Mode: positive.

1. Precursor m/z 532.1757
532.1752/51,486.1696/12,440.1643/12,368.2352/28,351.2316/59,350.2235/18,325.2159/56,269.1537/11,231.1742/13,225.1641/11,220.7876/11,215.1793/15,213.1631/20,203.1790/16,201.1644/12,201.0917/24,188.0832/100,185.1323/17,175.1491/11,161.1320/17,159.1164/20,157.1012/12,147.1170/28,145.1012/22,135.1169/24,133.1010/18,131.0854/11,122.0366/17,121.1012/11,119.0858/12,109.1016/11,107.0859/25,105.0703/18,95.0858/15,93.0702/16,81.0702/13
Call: Low-mass fragments fit 157.1012 C12H13+, 147.1170 C11H15+, 145.1012 C11H13+, 135.1169 C10H15+, 133.1010 C10H13+, 131.0854 C10H11+, 121.1012 C9H13+, 119.0858 C9H11+, 109.1016 C8H13+, 107.0859 C8H11+, 105.0703 C8H9+, 95.0858 C7H11+, 93.0702 C7H9+, 81.0702 C6H9+. RT 477 s.

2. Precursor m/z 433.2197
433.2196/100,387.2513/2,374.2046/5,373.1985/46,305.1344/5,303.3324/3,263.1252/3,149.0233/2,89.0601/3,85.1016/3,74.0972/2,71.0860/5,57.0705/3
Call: Tentatively Forskolin, C=CC1(C)CC(=O)C2(O)C(C)(O1)C(OC(C)=O)C(O)C1C(C)(C)CCC(O)C12C (C22H34O7, [M+Na]+). Class: Prenol lipids. Estimated probability 0.65. RT 478 s.
Annotated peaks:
  433.2196: precursor
  373.1985: C20H30NaO5+ (loss of C2H4O2)
  263.1252: C13H20NaO4+
  149.0233: C8H5O3+
  89.0601: C4H9O2+
  85.1016: C6H13+
  71.0860: C5H11+
  57.0705: C4H9+
Structure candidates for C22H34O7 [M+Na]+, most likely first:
  Forskolin, C=CC1(C)CC(=O)C2(O)C(C)(O1)C(OC(C)=O)C(O)C1C(C)(C)CCC(O)C12C, p=0.65
  Isoforskolin, C=CC1(C)CC(=O)C2(O)C(C)(O1)C(O)C(OC(C)=O)C1C(C)(C)CCC(O)C12C, p=0.15
  something else, p=0.20

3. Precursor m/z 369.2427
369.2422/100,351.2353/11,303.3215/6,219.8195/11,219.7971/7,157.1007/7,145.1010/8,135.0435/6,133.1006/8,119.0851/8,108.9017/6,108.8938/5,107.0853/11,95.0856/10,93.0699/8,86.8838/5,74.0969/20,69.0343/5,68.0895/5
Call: Tentative composition C24H33O3+. RT 478 s.

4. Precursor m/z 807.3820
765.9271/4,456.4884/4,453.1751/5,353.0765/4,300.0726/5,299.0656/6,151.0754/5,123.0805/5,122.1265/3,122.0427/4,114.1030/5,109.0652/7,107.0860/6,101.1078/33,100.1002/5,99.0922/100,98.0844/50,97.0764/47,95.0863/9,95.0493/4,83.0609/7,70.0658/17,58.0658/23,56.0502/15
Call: [M+H]+ of C42H54N4O12; a weak lead is COC1C=COC2(C)Oc3c4c(O)c5c(O)c(c(C=NN6CCN(C)CC6)c(O)c5c3C2=O)NC(=O)C(C)=CC=CC(C)C(O)C(C)C(O)C(C)C(OC(C)=O)C41C or something close to it. Estimated probability 0.51. RT 479 s.
Annotated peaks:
  300.0726: C12H14NO8+
  151.0754: C9H11O2+
  123.0805: C8H11O+
  114.1030: C5H12N3+
  109.0652: C7H9O+
  107.0860: C8H11+
  101.1078: C5H13N2+
  99.0922: C5H11N2+
  97.0764: C5H9N2+
  95.0863: C7H11+
  95.0493: C6H7O+
  83.0609: C4H7N2+
  70.0658: C4H8N+
  58.0658: C3H8N+
  56.0502: C3H6N+
Structure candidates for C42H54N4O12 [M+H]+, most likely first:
  CC(=O)OC1C(C)C(O)C=COC2(C)Oc3c(C)c(O)c4c(c3C2=O)C(=O)C(C=NN2CCN(C)CC2)=C(NC(=O)C(C)=CC=CC(C)C(O)C(C)C(O)C1C)C4=O (in silico), p=0.09
  COC1C=COC2(C)Oc3c4c(O)c5c(O)c(c(C=NN6CCN(C)CC6)c(O)c5c3C2=O)NC(=O)C(C)=CC=CC(C)C(O)C(C)C(O)C(C)C(OC(C)=O)C41C, p=0.06
  COC1C=COC2(C)Oc3c(C)c(O)c4c(c3C2=O)C(=O)c2c(NN3CCN(C)CC3)c(c(=O)[nH]c2=C4O)=CC=CC(C)C(O)C(C)C(O)C(C)C(OC(C)=O)C1C, p=0.04
  something else, p=0.81

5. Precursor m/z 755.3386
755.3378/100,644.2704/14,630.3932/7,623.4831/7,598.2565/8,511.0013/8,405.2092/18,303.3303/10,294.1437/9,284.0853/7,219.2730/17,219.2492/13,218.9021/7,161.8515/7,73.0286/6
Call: Tentative composition C38H48N6NaO9+. This scan alone may not settle the call. RT 493 s.

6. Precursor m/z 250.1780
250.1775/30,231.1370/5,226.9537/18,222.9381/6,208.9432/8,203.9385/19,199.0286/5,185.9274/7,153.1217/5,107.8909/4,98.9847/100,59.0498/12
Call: Reads as inorganic or metal-containing ion. Estimated probability 0.80. RT 526 s.

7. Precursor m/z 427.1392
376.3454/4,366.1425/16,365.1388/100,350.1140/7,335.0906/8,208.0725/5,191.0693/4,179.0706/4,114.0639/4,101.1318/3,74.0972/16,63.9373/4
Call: [M+H]+ of C23H22O8, probably 11-Hydroxytephrosin, COc1cc2c(cc1OC)C1(O)C(=O)c3c(O)cc4c(c3OC1CO2)C=CC(C)(C)O4. Estimated probability 0.78. RT 526 s.
Annotated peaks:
  365.1388: C22H21O5+ (loss of CH2O3)
  179.0706: C10H11O3+
Structure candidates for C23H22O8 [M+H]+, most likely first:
  11-Hydroxytephrosin, COc1cc2c(cc1OC)C1(O)C(=O)c3c(O)cc4c(c3OC1CO2)C=CC(C)(C)O4, p=0.78
  something else, p=0.22

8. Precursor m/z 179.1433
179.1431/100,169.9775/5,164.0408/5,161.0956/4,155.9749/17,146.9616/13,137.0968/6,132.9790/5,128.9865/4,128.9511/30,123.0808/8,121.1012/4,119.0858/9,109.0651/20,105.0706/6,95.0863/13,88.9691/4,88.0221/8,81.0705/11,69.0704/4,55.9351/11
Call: Ion formula C12H19O+; adduct and structure open. RT 528 s.

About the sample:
Instrument: Q Exactive HF
Study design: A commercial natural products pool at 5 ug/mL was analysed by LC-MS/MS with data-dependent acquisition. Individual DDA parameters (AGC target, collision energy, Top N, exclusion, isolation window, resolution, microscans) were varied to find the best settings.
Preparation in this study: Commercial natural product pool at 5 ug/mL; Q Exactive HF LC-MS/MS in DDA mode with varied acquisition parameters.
Dose: 5 ug/mL
Material: commercial natural products pool
Method: DDA, isolation window setting 2
Project: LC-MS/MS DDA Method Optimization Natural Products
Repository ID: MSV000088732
